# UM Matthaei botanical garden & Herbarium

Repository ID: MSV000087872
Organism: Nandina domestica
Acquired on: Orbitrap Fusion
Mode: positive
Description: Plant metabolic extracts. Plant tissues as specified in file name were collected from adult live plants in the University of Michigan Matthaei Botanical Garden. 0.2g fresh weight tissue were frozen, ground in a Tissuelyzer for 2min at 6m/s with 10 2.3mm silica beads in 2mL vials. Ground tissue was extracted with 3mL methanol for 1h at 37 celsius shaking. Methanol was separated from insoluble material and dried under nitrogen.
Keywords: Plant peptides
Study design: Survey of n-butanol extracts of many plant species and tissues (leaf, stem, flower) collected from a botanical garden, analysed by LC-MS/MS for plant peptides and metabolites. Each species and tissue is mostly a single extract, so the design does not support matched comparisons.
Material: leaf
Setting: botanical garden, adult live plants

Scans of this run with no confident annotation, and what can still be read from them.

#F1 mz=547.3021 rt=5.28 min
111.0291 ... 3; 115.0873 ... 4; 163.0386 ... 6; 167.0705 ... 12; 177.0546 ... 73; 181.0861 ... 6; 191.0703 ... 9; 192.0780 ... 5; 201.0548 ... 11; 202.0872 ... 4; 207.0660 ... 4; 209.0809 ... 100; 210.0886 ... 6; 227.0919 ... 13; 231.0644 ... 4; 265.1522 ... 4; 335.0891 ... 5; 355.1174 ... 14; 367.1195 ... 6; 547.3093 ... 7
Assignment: Ranked ion formulas (unconfirmed): C29H43N2O8+ (score 0.34, explains 90%).

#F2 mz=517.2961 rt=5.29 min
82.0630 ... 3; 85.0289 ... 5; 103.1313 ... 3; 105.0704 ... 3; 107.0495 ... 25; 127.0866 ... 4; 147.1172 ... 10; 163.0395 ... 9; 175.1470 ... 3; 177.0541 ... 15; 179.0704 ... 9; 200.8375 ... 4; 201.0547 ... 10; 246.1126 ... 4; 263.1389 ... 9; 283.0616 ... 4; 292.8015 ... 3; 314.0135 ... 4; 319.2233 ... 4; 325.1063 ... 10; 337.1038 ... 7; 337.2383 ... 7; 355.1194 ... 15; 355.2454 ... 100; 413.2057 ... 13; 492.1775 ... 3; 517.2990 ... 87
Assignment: Small ions: 147.1172 C11H15+, 107.0495 C7H7O+, 85.0289 C4H5O2+.

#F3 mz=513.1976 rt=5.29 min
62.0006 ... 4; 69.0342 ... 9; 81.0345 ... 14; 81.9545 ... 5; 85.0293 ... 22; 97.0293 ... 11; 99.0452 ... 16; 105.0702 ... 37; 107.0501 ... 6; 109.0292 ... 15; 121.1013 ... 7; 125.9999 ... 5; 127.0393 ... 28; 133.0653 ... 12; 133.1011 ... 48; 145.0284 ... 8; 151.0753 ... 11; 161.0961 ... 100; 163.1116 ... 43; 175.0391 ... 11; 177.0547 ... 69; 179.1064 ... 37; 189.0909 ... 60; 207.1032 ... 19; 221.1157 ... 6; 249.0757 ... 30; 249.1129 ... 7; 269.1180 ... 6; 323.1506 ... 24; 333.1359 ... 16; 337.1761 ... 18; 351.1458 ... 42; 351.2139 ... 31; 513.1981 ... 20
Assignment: Best ion formula, uncertain: C24H33O12+. Estimated probability 0.81.
Assigned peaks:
69.0342: C4H5O+
81.0345: C5H5O+
85.0293: C4H5O2+
97.0293: C5H5O2+
99.0452: C5H7O2+
105.0702: C8H9+
107.0501: C7H7O+
109.0292: C6H5O2+
121.1013: C9H13+
127.0393: C6H7O3+
133.0653: C9H9O+
133.1011: C10H13+
145.0284: C9H5O2+
151.0753: C9H11O2+
161.0961: C11H13O+
163.1116: C11H15O+
175.0391: C10H7O3+
177.0547: C10H9O3+
179.1064: C11H15O2+
189.0909: C12H13O2+
249.0757: C13H13O5+
249.1129: C14H17O4+
269.1180: C17H17O3+
323.1506: C17H23O6+
351.1458: C18H23O7+
513.1981: precursor

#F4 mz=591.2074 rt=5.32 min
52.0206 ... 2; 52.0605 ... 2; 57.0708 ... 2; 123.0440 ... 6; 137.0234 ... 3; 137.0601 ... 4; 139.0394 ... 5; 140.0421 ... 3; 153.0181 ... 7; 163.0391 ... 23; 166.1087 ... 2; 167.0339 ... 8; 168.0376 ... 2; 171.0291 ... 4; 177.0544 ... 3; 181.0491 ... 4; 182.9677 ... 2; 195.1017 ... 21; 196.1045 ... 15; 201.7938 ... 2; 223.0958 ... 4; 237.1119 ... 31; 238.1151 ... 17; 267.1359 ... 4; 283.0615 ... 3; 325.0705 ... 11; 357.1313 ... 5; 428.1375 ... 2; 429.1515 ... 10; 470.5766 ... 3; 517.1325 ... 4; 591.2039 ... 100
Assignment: Small ions: 139.0394 C7H7O3+, 57.0708 C4H9+.

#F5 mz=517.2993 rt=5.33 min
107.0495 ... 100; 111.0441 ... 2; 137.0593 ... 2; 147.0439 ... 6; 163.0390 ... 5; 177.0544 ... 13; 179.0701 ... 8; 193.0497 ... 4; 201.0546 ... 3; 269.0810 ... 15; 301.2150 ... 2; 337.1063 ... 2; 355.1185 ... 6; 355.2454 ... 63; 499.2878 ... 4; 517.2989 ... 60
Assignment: Best ion formula, uncertain: C26H45O10+. This ion alone may not settle the call. Estimated probability 0.51.
Assigned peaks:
107.0495: C7H7O+
147.0439: C9H7O2+
163.0390: C9H7O3+
177.0544: C10H9O3+
179.0701: C10H11O3+
193.0497: C10H9O4+
269.0810: C16H13O4+
517.2989: precursor

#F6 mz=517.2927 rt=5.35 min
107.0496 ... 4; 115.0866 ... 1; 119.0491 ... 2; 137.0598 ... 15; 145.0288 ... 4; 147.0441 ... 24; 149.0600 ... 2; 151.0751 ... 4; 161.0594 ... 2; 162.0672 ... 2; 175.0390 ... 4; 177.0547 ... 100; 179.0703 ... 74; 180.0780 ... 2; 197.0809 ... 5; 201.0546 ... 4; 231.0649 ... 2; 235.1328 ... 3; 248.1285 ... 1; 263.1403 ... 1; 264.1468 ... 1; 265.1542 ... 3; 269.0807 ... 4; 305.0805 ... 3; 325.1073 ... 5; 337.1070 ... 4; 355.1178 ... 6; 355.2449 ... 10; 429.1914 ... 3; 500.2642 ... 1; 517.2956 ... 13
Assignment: Ranked ion formulas (unconfirmed): C25H45N2O7S+ (score 0.12, explains 93%).

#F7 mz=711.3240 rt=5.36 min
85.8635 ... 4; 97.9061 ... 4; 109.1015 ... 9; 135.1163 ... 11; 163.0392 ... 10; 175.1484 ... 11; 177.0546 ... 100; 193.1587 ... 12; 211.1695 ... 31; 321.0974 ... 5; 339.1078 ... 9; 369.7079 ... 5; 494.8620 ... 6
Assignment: Ion C35H51O15+, likely [M+H]+ of C35H50O15; structure open. Estimated probability 0.71.
Assigned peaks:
109.1015: C8H13+
135.1163: C10H15+
163.0392: C9H7O3+
175.1484: C13H19+
177.0546: C10H9O3+
193.1587: C13H21O+
211.1695: C13H23O2+
321.0974: C16H17O7+
339.1078: C16H19O8+

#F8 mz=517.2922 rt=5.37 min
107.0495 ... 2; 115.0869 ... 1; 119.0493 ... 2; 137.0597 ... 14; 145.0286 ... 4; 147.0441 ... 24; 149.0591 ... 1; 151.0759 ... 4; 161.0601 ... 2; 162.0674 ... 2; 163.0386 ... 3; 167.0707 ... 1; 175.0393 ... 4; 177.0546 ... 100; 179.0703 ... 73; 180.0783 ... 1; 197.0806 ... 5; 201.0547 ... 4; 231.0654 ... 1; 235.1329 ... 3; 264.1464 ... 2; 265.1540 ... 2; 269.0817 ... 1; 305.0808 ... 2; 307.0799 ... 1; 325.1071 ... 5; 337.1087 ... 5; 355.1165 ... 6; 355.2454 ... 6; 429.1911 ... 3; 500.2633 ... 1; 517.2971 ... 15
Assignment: Ranked ion formulas (unconfirmed): C28H41N2O7+ (score 0.78, explains 86%). If C28H41N2O7+: assigned ions: 197.0806 C10H13O4+, 179.0703 C10H11O3+, 177.0546 C10H9O3+, 147.0441 C9H7O2+, 137.0597 C8H9O2+.

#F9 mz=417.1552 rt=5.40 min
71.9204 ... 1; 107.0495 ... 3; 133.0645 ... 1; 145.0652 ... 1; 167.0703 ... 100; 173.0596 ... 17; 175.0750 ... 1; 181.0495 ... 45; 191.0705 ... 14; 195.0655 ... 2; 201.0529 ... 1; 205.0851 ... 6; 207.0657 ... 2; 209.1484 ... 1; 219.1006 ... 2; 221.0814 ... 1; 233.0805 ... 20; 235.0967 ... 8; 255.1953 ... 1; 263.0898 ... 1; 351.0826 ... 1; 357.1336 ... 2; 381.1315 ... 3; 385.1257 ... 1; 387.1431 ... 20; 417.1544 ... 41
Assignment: Tentatively Ciwujiatone, COc1cc(C(=O)C2COC(c3cc(OC)c(O)c(OC)c3)C2CO)cc(OC)c1O (C22H26O9, [M+H-H2O]+). Estimated probability 0.59.
Assigned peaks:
167.0703: C9H11O3+
173.0596: C11H9O2+
181.0495: C9H9O4+
191.0705: C11H11O3+
205.0851: C12H13O3+
233.0805: C13H13O4+
235.0967: C13H15O4+
387.1431: C21H23O7+ (loss of CH2O)
417.1544: precursor
Structure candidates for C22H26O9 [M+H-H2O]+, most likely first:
Ciwujiatone, COc1cc(C(=O)C2COC(c3cc(OC)c(O)c(OC)c3)C2CO)cc(OC)c1O: 0.59
COc1cc(C2OCC3C2COC3(O)c2cc(OC)c(O)c(OC)c2)cc(OC)c1O (in silico): 0.03
not listed: 0.38

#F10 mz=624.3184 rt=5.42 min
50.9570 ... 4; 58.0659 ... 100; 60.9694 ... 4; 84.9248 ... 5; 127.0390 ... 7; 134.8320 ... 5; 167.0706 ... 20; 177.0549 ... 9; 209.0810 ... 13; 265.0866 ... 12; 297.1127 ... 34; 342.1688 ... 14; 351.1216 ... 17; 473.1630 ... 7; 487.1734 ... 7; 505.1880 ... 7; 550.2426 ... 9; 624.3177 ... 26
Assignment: Small ions: 58.0659 C3H8N+. Ranked ion formulas (unconfirmed): C35H46NO9+ (score 0.25, explains 73%).

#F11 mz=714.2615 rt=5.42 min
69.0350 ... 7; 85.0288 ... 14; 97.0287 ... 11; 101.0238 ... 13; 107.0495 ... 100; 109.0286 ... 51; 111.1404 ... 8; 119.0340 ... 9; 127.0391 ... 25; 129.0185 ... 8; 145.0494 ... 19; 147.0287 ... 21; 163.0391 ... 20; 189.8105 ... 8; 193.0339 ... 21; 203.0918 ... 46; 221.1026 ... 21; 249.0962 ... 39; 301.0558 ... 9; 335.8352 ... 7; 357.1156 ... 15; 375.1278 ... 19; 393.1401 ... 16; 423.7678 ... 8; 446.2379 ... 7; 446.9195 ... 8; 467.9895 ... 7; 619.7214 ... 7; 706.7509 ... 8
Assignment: Ion C32H44NO17+, likely [M+NH4]+ of C32H40O17; structure open. Estimated probability 0.89.
Assigned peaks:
85.0288: C4H5O2+
97.0287: C5H5O2+
101.0238: C4H5O3+
107.0495: C7H7O+
109.0286: C6H5O2+
119.0340: C4H7O4+
127.0391: C6H7O3+
129.0185: C5H5O4+
145.0494: C6H9O4+
147.0287: C5H7O5+
163.0391: C9H7O3+
193.0339: C6H9O7+
203.0918: C9H15O5+
221.1026: C9H17O6+
249.0962: C10H17O7+
301.0558: C12H13O9+
357.1156: C26H15NO+•
375.1278: C16H23O10+
393.1401: C16H25O11+
446.2379: C21H36NO9+

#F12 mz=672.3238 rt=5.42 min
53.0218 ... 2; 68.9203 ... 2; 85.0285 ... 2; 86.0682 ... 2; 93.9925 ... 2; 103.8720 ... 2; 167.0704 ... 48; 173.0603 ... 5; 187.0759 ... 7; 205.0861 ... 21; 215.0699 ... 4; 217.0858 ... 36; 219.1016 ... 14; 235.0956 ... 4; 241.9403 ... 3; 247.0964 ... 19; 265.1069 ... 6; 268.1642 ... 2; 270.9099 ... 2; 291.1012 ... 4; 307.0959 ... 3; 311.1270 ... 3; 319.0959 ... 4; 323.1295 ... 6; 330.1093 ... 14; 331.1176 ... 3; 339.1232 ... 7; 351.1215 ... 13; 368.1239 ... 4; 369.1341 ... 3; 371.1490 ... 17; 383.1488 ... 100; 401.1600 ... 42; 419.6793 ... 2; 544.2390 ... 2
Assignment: Ion C32H50NO14+, likely [M+NH4]+ of C32H46O14; structure open. Estimated probability 0.94.
Assigned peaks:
167.0704: C9H11O3+
173.0603: C11H9O2+
187.0759: C12H11O2+
205.0861: C12H13O3+
217.0858: C13H13O3+
219.1016: C13H15O3+
235.0956: C13H15O4+
247.0964: C14H15O4+
265.1069: C14H17O5+
323.1295: C20H19O4+
330.1093: C18H18O6+•
339.1232: C20H19O5+
351.1215: C21H19O5+

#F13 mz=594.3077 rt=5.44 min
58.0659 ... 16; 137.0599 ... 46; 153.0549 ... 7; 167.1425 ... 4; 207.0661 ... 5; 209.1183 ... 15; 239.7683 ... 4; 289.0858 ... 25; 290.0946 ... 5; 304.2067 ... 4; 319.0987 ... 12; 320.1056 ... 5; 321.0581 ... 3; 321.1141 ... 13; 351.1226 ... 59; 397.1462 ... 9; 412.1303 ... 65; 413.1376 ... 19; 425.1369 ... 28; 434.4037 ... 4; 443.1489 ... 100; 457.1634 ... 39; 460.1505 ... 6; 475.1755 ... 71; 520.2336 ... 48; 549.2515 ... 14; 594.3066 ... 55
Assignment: Neutral losses: C2H7N to 549.2515. Small ions: 153.0549 C8H9O3+, 58.0659 C3H8N+.

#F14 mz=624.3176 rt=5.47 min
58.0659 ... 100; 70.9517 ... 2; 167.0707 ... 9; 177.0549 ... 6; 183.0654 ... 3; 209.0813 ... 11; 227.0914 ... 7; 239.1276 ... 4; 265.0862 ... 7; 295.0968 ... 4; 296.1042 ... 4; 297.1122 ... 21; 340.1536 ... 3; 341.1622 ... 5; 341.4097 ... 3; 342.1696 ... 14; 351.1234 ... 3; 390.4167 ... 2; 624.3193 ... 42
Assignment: Small ions: 58.0659 C3H8N+. Ranked ion formulas (unconfirmed): C35H46NO9+ (score 0.38, explains 91%).

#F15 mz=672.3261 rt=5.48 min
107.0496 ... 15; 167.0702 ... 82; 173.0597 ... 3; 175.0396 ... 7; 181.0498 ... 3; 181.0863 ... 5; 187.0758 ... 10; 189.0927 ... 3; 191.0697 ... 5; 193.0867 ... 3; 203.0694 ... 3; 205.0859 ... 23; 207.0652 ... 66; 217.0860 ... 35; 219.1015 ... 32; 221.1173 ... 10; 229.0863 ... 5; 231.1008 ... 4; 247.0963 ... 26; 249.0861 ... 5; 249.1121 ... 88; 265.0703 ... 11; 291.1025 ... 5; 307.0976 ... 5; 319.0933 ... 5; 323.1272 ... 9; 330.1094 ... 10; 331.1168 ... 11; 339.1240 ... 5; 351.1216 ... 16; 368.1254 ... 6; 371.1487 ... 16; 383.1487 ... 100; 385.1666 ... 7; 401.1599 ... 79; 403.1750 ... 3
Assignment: Ion C32H50NO14+, likely [M+NH4]+ of C32H46O14; structure open. Estimated probability 0.93.
Assigned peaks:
107.0496: C7H7O+
167.0702: C9H11O3+
175.0396: C10H7O3+
181.0863: C10H13O3+
187.0758: C12H11O2+
191.0697: C11H11O3+
205.0859: C12H13O3+
207.0652: C11H11O4+
217.0860: C13H13O3+
219.1015: C13H15O3+
221.1173: C13H17O3+
229.0863: C14H13O3+
231.1008: C14H15O3+
247.0963: C14H15O4+
249.1121: C14H17O4+
265.0703: C13H13O6+
291.1025: C19H15O3+
307.0976: C19H15O4+
323.1272: C20H19O4+
330.1094: C18H18O6+•
331.1168: C18H19O6+
339.1240: C20H19O5+
351.1216: C21H19O5+

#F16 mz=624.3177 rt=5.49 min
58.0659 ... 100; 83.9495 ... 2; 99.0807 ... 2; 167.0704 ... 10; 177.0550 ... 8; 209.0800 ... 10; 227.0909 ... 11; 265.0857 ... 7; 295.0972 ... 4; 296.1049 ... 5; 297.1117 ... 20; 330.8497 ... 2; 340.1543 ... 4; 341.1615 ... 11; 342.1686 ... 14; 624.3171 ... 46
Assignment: Small ions: 58.0659 C3H8N+. Ranked ion formulas (unconfirmed): C35H46NO9+ (score 0.41, explains 94%).
